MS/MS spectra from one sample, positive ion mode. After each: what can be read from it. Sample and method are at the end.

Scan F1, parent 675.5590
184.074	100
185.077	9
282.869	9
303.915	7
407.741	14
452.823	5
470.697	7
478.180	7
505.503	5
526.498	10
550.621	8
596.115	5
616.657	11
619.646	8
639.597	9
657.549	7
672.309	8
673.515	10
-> Candidate ion formulas, none certain: C40H76NaO6+ (score 0.13, explains 40%). Retention 409 s.

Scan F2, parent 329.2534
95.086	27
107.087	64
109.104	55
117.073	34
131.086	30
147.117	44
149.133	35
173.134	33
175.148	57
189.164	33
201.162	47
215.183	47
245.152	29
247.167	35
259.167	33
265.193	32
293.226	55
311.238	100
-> Ion formula probably C22H33O2+. This scan alone may not settle the call. Confidence 0.83. Retention 417 s.
Assigned peaks: 95.086 C7H11+; 107.087 C8H11+; 131.086 C10H11+; 147.117 C11H15+; 149.133 C11H17+; 173.134 C13H17+; 175.148 C13H19+; 189.164 C14H21+; 215.183 C16H23+; 293.226 C22H29+ (loss of 2 H2O); 311.238 C22H31O+ (loss of H2O)

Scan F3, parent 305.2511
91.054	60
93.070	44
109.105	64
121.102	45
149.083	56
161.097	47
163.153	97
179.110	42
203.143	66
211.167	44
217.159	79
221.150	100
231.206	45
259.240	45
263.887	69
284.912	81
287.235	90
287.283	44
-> Ion formula probably C20H33O2+. Retention 420 s.

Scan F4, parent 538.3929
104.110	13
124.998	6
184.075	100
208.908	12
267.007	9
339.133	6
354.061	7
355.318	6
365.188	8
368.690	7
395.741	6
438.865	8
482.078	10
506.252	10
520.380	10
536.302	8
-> Ion formula probably C27H57NO7P+. This scan alone may not settle the call. Confidence 0.71. Retention 420 s.
Assigned peaks: 520.380 C27H55NO6P+ (loss of H2O)

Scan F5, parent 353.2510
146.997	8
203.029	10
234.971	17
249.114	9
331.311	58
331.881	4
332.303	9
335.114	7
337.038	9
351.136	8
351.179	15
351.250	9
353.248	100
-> Ion formula C22H34NaO2+; adduct and structure open. This ion alone may not settle the call. Retention 429 s.

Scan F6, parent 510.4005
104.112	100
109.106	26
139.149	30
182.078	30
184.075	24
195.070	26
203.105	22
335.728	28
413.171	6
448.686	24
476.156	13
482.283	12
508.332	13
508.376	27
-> Ion formula probably C26H57NO6P+. This scan alone may not settle the call. Retention 429 s.

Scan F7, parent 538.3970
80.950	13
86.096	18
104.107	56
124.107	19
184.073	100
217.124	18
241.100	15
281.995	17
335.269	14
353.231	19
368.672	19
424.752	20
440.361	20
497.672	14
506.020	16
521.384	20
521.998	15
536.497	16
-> Ion formula probably C27H57NO7P+. This scan alone may not settle the call. Confidence 0.83. Retention 433 s.
Assigned peaks: 86.096 C5H12N+; 104.107 C5H14NO+; 184.073 C5H15NO4P+; 217.124 C14H17O2+

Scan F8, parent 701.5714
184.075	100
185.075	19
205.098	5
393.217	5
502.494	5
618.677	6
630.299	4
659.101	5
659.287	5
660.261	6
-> Probably SM 34:2;O2, C39H77N2O6P, as [M+H]+. This scan alone may not settle the call. Confidence 0.84. Retention 435 s.
Assigned peaks: 393.217 C17H34N2O6P+

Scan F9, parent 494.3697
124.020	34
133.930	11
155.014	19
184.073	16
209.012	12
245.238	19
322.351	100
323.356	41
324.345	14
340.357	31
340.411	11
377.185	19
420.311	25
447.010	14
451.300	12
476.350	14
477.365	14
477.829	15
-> Ion formula probably C25H53NO6P+. This scan alone may not settle the call. Confidence 0.78. Retention 437 s.
Assigned peaks: 184.073 C5H15NO4P+; 322.351 C22H44N+; 340.357 C22H46NO+; 476.350 C25H51NO5P+ (loss of H2O)

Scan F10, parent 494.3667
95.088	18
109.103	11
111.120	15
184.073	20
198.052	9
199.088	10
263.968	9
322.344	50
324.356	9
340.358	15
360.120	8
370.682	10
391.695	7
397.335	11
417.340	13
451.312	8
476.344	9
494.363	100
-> Ion formula C25H53NO6P+; adduct and structure open. This scan alone may not settle the call. Retention 439 s.

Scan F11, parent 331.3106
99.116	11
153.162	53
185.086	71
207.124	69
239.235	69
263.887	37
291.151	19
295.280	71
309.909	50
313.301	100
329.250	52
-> Precursor loses H2O to 313.301. Low-mass fragments fit 99.116 C7H15+. Retention 442 s.

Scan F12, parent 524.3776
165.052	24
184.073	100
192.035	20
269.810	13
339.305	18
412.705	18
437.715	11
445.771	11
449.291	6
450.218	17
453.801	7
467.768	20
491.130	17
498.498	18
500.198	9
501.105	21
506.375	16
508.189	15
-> Ion formula probably C26H55NO7P+. Retention 442 s.

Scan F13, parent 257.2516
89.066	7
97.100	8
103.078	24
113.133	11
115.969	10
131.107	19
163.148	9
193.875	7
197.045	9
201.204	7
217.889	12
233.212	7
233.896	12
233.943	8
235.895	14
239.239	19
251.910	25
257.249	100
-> Ion formula probably C16H33O2+. This scan alone may not settle the call. Retention 446 s.

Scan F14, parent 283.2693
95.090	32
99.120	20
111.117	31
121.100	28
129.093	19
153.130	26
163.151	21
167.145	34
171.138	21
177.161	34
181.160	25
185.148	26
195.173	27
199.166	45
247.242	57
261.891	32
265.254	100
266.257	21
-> No annotation. Retention 448 s.

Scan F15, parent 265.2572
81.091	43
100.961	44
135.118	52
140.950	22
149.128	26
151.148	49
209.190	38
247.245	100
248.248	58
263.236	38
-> Precursor loses H2O to 247.245. Low-mass fragments fit 149.128 C6H17N2O2+. Retention 449 s.

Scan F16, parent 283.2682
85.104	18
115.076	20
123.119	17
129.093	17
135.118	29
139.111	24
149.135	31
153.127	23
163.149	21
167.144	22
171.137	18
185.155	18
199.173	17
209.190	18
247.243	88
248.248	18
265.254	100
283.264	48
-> Ion formula C18H35O2+; adduct and structure open. This scan alone may not settle the call. Confidence 0.94. Retention 450 s.
Assigned peaks: 115.076 C6H11O2+; 123.119 C9H15+; 129.093 C7H13O2+; 135.118 C10H15+; 139.111 C9H15O+; 149.135 C11H17+; 153.127 C10H17O+; 167.144 C11H19O+; 171.137 C10H19O2+; 185.155 C11H21O2+ (loss of C7H14); 209.190 C14H25O+ (loss of C4H10O); 247.243 C18H31+ (loss of 2 H2O); 265.254 C18H33O+ (loss of H2O); 283.264 precursor

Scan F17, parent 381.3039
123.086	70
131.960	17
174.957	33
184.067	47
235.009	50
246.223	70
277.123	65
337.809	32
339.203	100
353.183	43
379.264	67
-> Ion formula probably C21H42NaO4+. This ion alone may not settle the call. Retention 457 s.

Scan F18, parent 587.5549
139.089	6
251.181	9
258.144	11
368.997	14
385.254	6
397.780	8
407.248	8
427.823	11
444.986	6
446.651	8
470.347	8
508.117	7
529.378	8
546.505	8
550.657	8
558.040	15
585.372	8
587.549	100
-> Ion formula C36H72N2NaO2+; adduct and structure open. This ion alone may not settle the call. Retention 460 s.

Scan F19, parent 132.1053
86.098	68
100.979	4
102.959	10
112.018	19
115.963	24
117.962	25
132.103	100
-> Precursor loses CH2O2 to 86.098. Low-mass fragments fit 86.098 C5H12N+. Commonly read as 86.098 (leucine or isoleucine immonium), though other structures fit. Retention 462 s.

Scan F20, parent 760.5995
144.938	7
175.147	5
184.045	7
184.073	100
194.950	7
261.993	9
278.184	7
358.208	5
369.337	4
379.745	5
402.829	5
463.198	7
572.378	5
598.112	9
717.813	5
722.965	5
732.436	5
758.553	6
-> Ion C42H83NO8P+, likely [M+H]+ of C42H82NO8P; structure open. This scan alone may not settle the call. Confidence 0.79. Retention 465 s.
Assigned peaks: 184.073 C5H15NO4P+; 369.337 C23H45O3+

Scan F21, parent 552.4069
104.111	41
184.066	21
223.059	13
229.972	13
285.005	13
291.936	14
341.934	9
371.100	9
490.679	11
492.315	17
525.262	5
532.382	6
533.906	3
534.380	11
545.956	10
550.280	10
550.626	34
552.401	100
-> Ion formula C28H59NO7P+; adduct and structure open. This scan alone may not settle the call. Retention 472 s.

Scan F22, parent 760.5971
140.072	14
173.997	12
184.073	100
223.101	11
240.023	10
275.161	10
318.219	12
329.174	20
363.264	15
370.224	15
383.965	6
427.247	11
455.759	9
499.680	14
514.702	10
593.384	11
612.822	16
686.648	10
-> Probably PC 34:1, C42H82NO8P, as [M+H]+. This scan alone may not settle the call. Confidence 0.77. Retention 473 s.
Assigned peaks: 140.072 C7H10NO2+; 173.997 C5H5NO4P+; 184.073 C5H15NO4P+; 318.219 C16H33NO3P+; 427.247 C19H40O8P+

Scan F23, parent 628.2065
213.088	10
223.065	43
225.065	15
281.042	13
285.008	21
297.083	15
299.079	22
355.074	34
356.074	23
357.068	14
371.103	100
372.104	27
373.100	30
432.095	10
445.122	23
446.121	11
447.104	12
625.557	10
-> Candidate ion formulas, none certain: C31H34NO13+ (score 0.26, explains 90%). Retention 473 s.

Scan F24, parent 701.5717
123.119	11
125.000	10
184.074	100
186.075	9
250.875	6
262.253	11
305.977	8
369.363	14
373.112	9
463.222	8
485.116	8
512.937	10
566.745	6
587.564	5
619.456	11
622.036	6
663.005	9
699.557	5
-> Probably SM 34:2;O2, C39H77N2O6P, as [M+H]+. This scan alone may not settle the call. Confidence 0.78. Retention 474 s.
Assigned peaks: 123.119 C9H15+; 184.074 C5H15NO4P+; 262.253 C18H32N+

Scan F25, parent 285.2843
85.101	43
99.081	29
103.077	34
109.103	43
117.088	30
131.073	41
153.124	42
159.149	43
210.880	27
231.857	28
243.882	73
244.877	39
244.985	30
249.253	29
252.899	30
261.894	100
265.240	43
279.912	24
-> Low-mass fragments fit 85.101 C6H13+. Retention 475 s.

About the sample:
Organism: Homo sapiens
Mass spectrometer: maXis
Study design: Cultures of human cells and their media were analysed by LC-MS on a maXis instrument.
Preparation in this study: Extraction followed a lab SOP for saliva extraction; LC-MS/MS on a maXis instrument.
Method: maXis
Material: cell culture
Title: Human cell cultures
